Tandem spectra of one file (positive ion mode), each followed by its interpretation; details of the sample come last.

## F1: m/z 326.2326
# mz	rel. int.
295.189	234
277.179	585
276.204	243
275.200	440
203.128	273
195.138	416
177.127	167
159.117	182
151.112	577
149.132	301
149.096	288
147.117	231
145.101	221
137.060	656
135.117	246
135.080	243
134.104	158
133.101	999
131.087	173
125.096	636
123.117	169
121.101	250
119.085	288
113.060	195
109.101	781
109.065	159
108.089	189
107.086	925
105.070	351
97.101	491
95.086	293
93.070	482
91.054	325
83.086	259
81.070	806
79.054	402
Ion C18H32NO4+, likely [M+NH4]+ of C18H28O4; structure open. Estimated probability 0.84. Observed at 5.0 min.
Peaks:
295.189: C17H27O4+
277.179: C17H25O3+
203.128: C10H19O4+
195.138: C12H19O2+
177.127: C12H17O+
159.117: C12H15+
151.112: C10H15O+
149.132: C11H17+
149.096: C10H13O+
147.117: C11H15+
145.101: C11H13+
137.060: C8H9O2+
135.117: C10H15+
135.080: C9H11O+
133.101: C10H13+
125.096: C8H13O+
123.117: C9H15+
121.101: C9H13+
119.085: C9H11+
113.060: C6H9O2+
109.101: C8H13+
109.065: C7H9O+
107.086: C8H11+
105.070: C8H9+
97.101: C7H13+
95.086: C7H11+
93.070: C7H9+
91.054: C7H7+
83.086: C6H11+
81.070: C6H9+
79.054: C6H7+

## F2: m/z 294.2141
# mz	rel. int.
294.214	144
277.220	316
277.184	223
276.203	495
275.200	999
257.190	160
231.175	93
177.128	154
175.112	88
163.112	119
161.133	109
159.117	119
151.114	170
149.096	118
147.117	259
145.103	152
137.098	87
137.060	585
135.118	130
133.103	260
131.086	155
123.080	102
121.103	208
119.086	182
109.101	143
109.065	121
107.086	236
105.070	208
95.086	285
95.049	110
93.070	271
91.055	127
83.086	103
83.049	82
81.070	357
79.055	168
Composition C18H29O3+; not identified further. What was isolated is the M+1 isotope of that ion. Estimated probability 0.94. Observed at 5.0 min.

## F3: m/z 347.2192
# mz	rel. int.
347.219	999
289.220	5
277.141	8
Best ion formula, uncertain: C19H32NaO4+. Estimated probability 0.60. Observed at 5.0 min.
Peaks:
347.219: precursor
277.141: C14H22NaO4+

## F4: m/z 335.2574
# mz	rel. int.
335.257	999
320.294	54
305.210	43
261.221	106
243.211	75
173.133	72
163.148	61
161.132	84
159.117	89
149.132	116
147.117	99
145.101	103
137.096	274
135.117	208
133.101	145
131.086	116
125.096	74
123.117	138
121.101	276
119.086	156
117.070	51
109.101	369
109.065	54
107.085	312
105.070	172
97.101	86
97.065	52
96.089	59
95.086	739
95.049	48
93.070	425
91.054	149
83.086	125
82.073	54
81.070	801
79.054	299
Best ion formula, uncertain: C19H36NaO3+. This ion alone may not settle the call. Estimated probability 0.79. Observed at 5.1 min.
Peaks:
335.257: precursor
305.210: C17H30NaO3+
243.211: C18H27+
173.133: C13H17+
163.148: C12H19+
161.132: C12H17+
159.117: C12H15+
149.132: C11H17+
147.117: C11H15+
145.101: C11H13+
137.096: C9H13O+
135.117: C10H15+
133.101: C10H13+
131.086: C10H11+
125.096: C8H13O+
123.117: C9H15+
121.101: C9H13+
119.086: C9H11+
117.070: C9H9+
109.101: C8H13+
109.065: C7H9O+
107.085: C8H11+
105.070: C8H9+
97.101: C7H13+
97.065: C6H9O+
95.086: C7H11+
95.049: C6H7O+
93.070: C7H9+
91.054: C7H7+
83.086: C6H11+
81.070: C6H9+
79.054: C6H7+

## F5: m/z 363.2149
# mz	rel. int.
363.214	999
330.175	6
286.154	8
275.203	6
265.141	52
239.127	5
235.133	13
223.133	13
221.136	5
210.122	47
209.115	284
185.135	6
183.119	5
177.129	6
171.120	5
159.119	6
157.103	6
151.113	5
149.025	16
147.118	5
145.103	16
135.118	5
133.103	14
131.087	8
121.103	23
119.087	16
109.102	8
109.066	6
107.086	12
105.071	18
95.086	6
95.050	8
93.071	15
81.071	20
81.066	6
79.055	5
Best ion formula, uncertain: C19H32NaO5+. This ion alone may not settle the call. Estimated probability 0.86. Observed at 5.1 min.
Peaks:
363.214: precursor
265.141: C13H22NaO4+
235.133: C14H19O3+
223.133: C13H19O3+
209.115: C10H18NaO3+
107.086: C8H11+
105.071: C8H9+
93.071: C7H9+
81.071: C6H9+

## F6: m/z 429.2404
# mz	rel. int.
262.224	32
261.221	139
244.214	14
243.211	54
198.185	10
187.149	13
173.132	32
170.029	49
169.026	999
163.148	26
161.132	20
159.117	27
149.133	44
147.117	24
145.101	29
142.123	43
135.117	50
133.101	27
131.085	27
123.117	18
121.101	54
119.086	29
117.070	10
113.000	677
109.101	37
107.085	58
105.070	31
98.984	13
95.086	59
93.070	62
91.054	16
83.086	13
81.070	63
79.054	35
Small ions: 135.117 C10H15+, 121.101 C9H13+, 107.085 C8H11+, 95.086 C7H11+, 93.070 C7H9+, 81.070 C6H9+. No formula scored well. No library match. Observed at 5.1 min.

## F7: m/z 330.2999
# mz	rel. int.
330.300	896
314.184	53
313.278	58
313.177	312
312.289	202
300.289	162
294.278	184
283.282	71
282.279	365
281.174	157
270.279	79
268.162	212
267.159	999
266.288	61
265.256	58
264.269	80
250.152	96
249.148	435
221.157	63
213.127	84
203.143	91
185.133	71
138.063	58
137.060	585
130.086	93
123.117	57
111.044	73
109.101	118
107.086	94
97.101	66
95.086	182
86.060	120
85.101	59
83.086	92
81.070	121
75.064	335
Best ion formula, uncertain: C19H40NO3+. Observed at 5.1 min.

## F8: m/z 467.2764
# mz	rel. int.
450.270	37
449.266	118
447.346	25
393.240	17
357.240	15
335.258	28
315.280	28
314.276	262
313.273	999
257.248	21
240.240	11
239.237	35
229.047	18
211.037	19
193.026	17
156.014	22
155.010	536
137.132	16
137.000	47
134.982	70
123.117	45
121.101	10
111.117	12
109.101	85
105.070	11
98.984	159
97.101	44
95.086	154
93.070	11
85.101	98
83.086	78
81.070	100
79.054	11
Best ion formula, uncertain: C22H44O8P+. Likely class: Glycerophospholipids. Estimated probability 0.86. Observed at 5.1 min.
Peaks:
449.266: C22H42O7P+
313.273: C19H37O3+
155.010: C3H8O5P+
137.000: C3H6O4P+
123.117: C9H15+
109.101: C8H13+
98.984: H4O4P+
97.101: C7H13+
95.086: C7H11+
85.101: C6H13+
83.086: C6H11+
81.070: C6H9+

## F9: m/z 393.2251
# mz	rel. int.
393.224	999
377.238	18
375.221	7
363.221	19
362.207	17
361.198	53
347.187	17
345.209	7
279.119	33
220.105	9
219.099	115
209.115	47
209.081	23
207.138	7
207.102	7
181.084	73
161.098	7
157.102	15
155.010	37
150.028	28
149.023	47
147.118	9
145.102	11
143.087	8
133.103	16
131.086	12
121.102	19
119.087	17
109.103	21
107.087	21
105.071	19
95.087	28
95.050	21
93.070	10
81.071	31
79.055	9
Ion C20H34NaO6+, likely [M+Na]+ of C20H34O6; structure open. This scan alone may not settle the call. Estimated probability 0.71. Observed at 5.2 min.
Peaks:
393.224: precursor
362.207: C19H31NaO5+•
361.198: C19H30NaO5+
279.119: C13H20NaO5+
219.099: C11H16NaO3+
209.115: C10H18NaO3+
209.081: C11H13O4+
207.138: C13H19O2+
207.102: C12H15O3+
181.084: C8H14NaO3+
157.102: C12H13+
149.023: C8H5O3+
147.118: C11H15+
145.102: C11H13+
131.086: C10H11+
119.087: C9H11+
107.087: C8H11+
105.071: C8H9+
95.087: C7H11+
95.050: C6H7O+
93.070: C7H9+
81.071: C6H9+
79.055: C6H7+

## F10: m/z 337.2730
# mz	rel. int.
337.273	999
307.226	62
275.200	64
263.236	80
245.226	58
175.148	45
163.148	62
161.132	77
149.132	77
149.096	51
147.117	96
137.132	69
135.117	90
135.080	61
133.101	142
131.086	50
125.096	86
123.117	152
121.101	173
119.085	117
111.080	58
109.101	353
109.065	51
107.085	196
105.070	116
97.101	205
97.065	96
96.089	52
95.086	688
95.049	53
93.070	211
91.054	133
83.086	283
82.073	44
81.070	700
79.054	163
A weak lead: MG 18:2, C21H38O4, [M+H-H2O]+. Estimated probability 0.58. Observed at 5.2 min.
Peaks:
337.273: precursor
307.226: C19H31O3+
275.200: C18H27O2+
263.236: C18H31O+
245.226: C18H29+
175.148: C13H19+
163.148: C12H19+
161.132: C12H17+
149.132: C11H17+
149.096: C10H13O+
147.117: C11H15+
137.132: C10H17+
135.117: C10H15+
135.080: C9H11O+
133.101: C10H13+
131.086: C10H11+
125.096: C8H13O+
123.117: C9H15+
121.101: C9H13+
119.085: C9H11+
111.080: C7H11O+
109.101: C8H13+
109.065: C7H9O+
107.085: C8H11+
105.070: C8H9+
97.101: C7H13+
97.065: C6H9O+
95.086: C7H11+
95.049: C6H7O+
93.070: C7H9+
91.054: C7H7+
83.086: C6H11+
81.070: C6H9+
79.054: C6H7+

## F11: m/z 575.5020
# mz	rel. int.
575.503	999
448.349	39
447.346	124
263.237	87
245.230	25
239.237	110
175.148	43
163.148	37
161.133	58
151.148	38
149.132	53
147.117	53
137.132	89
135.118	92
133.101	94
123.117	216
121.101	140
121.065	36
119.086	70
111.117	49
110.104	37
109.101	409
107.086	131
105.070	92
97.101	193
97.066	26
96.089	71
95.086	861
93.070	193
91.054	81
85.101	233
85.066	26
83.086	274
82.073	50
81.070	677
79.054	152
Best ion formula, uncertain: C37H67O4+. This spectrum alone may not be enough to confirm it. Estimated probability 0.55. Observed at 5.2 min.
Peaks:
575.503: precursor
447.346: C28H47O4+
263.237: C18H31O+
239.237: C16H31O+
175.148: C13H19+
163.148: C12H19+
161.133: C12H17+
151.148: C11H19+
149.132: C11H17+
147.117: C11H15+
137.132: C10H17+
133.101: C10H13+
123.117: C9H15+
121.101: C9H13+
121.065: C8H9O+
119.086: C9H11+
111.117: C8H15+
109.101: C8H13+
107.086: C8H11+
105.070: C8H9+
97.101: C7H13+
95.086: C7H11+
93.070: C7H9+
91.054: C7H7+
85.101: C6H13+
83.086: C6H11+
81.070: C6H9+
79.054: C6H7+

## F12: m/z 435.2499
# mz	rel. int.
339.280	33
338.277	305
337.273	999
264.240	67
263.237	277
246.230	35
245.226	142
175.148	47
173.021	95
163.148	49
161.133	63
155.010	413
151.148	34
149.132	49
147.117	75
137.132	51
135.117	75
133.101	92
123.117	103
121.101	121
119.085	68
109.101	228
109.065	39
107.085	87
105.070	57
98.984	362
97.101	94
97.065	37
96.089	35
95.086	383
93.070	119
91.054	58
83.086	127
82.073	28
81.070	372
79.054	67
A weak lead: LPA 18:2, C21H39O7P, [M+H]+. Estimated probability 0.57. Observed at 5.2 min.
Peaks:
337.273: C21H37O3+
263.237: C18H31O+
245.226: C18H29+
175.148: C13H19+
173.021: C3H10O6P+
163.148: C12H19+
161.133: C12H17+
155.010: C3H8O5P+
149.132: C11H17+
147.117: C11H15+
137.132: C10H17+
135.117: C10H15+
133.101: C10H13+
123.117: C9H15+
121.101: C9H13+
119.085: C9H11+
109.101: C8H13+
107.085: C8H11+
105.070: C8H9+
98.984: H4O4P+
97.101: C7H13+
95.086: C7H11+
93.070: C7H9+
91.054: C7H7+
83.086: C6H11+
81.070: C6H9+
79.054: C6H7+

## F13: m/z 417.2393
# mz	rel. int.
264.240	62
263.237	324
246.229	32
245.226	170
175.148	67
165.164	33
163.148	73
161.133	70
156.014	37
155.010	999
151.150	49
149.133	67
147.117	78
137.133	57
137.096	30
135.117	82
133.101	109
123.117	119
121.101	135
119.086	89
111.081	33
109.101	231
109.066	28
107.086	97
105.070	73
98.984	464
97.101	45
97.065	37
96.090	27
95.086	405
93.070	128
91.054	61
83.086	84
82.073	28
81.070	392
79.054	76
Best ion formula, uncertain: C21H38O6P+. Estimated probability 0.64. Observed at 5.2 min.
Structure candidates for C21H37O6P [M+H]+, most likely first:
CPA(18:2(9Z,12Z)/0:0), CCCCCC=CCC=CCCCCCCCC(=O)OCC1COP(=O)(O)O1: 0.43
other: 0.57
Peaks:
263.237: C18H31O+
245.226: C18H29+
175.148: C13H19+
163.148: C12H19+
161.133: C12H17+
155.010: C3H8O5P+
149.133: C11H17+
147.117: C11H15+
137.133: C10H17+
135.117: C10H15+
133.101: C10H13+
123.117: C9H15+
121.101: C9H13+
119.086: C9H11+
109.101: C8H13+
107.086: C8H11+
105.070: C8H9+
98.984: H4O4P+
97.101: C7H13+
95.086: C7H11+
93.070: C7H9+
91.054: C7H7+
83.086: C6H11+
81.070: C6H9+
79.054: C6H7+

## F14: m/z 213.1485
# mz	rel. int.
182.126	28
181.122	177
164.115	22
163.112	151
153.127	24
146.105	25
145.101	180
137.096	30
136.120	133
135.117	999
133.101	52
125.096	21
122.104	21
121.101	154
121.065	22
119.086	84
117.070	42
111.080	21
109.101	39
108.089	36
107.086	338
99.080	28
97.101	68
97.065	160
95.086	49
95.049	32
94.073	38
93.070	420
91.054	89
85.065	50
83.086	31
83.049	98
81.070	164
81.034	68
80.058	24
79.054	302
Ion C12H21O3+, likely [M+H]+ of C12H20O3; structure open. Estimated probability 0.82. Observed at 5.2 min.
Peaks:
181.122: C11H17O2+
163.112: C11H15O+
145.101: C11H13+
135.117: C10H15+
133.101: C10H13+
121.101: C9H13+
119.086: C9H11+
117.070: C9H9+
107.086: C8H11+
97.101: C7H13+
97.065: C6H9O+
95.086: C7H11+
93.070: C7H9+
91.054: C7H7+
85.065: C5H9O+
83.049: C5H7O+
81.070: C6H9+
81.034: C5H5O+
79.054: C6H7+

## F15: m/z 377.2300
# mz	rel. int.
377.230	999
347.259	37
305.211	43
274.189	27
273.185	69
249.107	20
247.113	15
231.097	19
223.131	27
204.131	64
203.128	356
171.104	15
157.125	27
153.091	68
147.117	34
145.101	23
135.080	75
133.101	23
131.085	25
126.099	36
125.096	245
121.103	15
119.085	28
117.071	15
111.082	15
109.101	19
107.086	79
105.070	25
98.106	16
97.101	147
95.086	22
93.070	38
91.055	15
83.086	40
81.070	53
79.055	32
Ion C20H34NaO5+, likely [M+Na]+ of C20H34O5; structure open. Estimated probability 0.86. Observed at 5.2 min.
Structure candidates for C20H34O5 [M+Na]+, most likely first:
Prostaglandin H1, CCCCCC(O)C=CC1C2CC(OO2)C1CCCCCCC(=O)O: 0.10
other: 0.90
Peaks:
377.230: precursor
273.185: C18H25O2+
203.128: C10H19O4+
153.091: C9H13O2+
147.117: C11H15+
145.101: C11H13+
135.080: C9H11O+
133.101: C10H13+
131.085: C10H11+
125.096: C8H13O+
119.085: C9H11+
111.082: C7H11O+
109.101: C8H13+
107.086: C8H11+
105.070: C8H9+
97.101: C7H13+
95.086: C7H11+
93.070: C7H9+
91.055: C7H7+
83.086: C6H11+
81.070: C6H9+
79.055: C6H7+

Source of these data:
Source: Zea mays
MS platform: Q-Exactive
Preparation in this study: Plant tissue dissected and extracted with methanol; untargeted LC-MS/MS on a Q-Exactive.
Material: corn plant tissue
Extract: methanol
Treatment: untreated control
Data set: Corn-Bacillus Interaction V
